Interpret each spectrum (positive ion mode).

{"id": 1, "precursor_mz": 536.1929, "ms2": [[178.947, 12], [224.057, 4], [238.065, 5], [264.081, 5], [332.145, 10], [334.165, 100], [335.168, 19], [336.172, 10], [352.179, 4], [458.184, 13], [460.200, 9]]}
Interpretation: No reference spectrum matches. Ranked ion formulas (unconfirmed): C24H35KNO10+ 0.12. tR 176 s.

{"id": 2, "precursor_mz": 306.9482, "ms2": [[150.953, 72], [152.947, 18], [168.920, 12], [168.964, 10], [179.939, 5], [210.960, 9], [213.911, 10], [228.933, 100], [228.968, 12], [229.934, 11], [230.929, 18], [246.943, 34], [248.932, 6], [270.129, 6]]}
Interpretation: Likely inorganic or metal-containing ion. tR 223 s.

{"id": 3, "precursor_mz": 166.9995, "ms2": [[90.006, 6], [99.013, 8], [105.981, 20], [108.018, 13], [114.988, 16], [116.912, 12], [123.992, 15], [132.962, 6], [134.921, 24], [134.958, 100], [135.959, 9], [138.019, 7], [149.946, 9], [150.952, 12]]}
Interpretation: Likely inorganic or metal-containing ion. tR 413 s.

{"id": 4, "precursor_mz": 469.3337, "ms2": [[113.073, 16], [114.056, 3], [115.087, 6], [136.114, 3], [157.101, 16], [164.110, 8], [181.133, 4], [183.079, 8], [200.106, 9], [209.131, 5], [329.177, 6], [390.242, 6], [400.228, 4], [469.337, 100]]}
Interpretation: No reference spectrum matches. No confident formula. Fragments with one fitting formula: 136.114 C9H14N+, 115.087 C5H11N2O+, 114.056 C5H8NO2+, 113.073 C5H9N2O+. tR 705 s.

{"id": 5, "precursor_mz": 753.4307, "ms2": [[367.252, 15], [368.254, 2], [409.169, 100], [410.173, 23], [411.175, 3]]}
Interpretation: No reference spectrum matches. Ranked ion formulas (unconfirmed): C36H65O16+ 0.24. tR 865 s.

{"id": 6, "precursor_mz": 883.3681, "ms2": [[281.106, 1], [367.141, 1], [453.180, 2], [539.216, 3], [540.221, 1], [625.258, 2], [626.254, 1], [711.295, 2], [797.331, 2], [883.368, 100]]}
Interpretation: Best ion formula, uncertain: C40H60NaO20+. tR 1093 s.
Peak formulas, by exact mass: 281.106 = C14H17O6+ | 883.368 = precursor

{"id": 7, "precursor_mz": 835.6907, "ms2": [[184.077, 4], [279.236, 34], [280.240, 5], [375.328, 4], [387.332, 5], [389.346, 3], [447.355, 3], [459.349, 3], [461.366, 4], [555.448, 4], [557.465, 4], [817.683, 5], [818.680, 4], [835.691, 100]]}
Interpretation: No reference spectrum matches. No confident formula. Neutral losses: H2O to 817.683. tR 1119 s.

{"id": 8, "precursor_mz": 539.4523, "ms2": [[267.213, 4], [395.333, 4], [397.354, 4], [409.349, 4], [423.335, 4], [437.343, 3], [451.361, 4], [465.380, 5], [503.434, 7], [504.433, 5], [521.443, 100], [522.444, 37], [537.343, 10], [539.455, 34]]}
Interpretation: Best ion formula, uncertain: C36H59O3+. This ion alone may not settle the call. tR 1120 s.
Peak formulas, by exact mass: 465.380 = C32H49O2+ | 503.434 = C36H55O+ | 521.443 = C36H57O2+ | 539.455 = precursor

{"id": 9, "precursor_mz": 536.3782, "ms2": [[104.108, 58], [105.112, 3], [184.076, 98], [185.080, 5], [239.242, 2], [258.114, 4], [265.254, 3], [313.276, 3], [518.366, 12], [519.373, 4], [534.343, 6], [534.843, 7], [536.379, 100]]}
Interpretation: Tentatively the lipid LPC 19:1 (C27H54NO7P, [M+H]+). tR 1182 s.
Peak formulas, by exact mass: 104.108 = C5H14NO+ | 518.366 = C27H53NO6P+ | 536.379 = precursor

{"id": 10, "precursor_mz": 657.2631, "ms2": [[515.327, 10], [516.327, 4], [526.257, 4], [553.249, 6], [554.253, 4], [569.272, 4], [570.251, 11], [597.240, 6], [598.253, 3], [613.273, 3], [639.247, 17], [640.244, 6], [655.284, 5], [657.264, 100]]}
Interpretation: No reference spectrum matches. No confident formula. Neutral losses: CO2 to 613.273, C2H4O2 to 597.240. tR 1206 s.

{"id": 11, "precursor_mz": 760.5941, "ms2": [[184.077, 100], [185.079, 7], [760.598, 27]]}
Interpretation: C42H83NO8P+; most likely C42H82NO8P as [M+H]+. No structure assigned. Likely class: Glycerophospholipids. tR 1234 s.

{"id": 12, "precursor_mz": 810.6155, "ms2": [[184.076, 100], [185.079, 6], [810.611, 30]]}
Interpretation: Best ion formula, uncertain: C46H85NO8P+. tR 1236 s.

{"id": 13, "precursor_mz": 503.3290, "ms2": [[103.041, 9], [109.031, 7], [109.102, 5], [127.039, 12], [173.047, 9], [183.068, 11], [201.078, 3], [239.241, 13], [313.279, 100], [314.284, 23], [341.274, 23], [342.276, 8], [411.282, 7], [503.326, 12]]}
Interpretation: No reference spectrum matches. Ranked ion formulas (unconfirmed): C32H43N2O3+ 0.12. Neutral losses: C6H10O5 to 341.274. tR 1258 s.

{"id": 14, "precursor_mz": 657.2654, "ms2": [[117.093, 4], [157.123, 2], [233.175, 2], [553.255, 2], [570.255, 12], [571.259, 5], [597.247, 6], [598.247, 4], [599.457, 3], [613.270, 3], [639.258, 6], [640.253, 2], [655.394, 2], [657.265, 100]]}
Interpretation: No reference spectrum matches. Ranked ion formulas (unconfirmed): C40H37N2O7+ 0.23. Neutral losses: H2O to 639.258, C2H4O2 to 597.247. tR 1326 s.

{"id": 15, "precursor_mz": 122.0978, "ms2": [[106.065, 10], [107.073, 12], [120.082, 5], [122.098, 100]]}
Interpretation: Tentatively N,N-Dimethylaniline, CN(C)c1ccccc1 (C8H11N, [M+H]+). Likely class: Pyridines and derivatives. This scan alone may not settle the call. tR 1525 s.
Ranked candidates for C8H11N [M+H]+: N,N-Dimethylaniline, CN(C)c1ccccc1 (0.52) | 2,4,6-Trimethylpyridine, Cc1cc(C)nc(C)c1 (0.04) | something else (0.44)
Peak formulas, by exact mass: 106.065 = C7H8N+ | 122.098 = precursor

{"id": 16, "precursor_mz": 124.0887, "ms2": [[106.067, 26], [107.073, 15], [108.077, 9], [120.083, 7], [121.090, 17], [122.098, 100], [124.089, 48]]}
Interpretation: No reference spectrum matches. No confident formula. tR 1634 s.

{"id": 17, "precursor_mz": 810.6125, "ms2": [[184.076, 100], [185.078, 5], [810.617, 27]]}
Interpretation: Best ion formula, uncertain: C46H85NO8P+. tR 1765 s.

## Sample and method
Species: Desmonostoc sp.
MS platform: impact
This injection: strain: Cc2 (strain 142); fraction: BA4
Project: Fractionation of strain 142 and 5
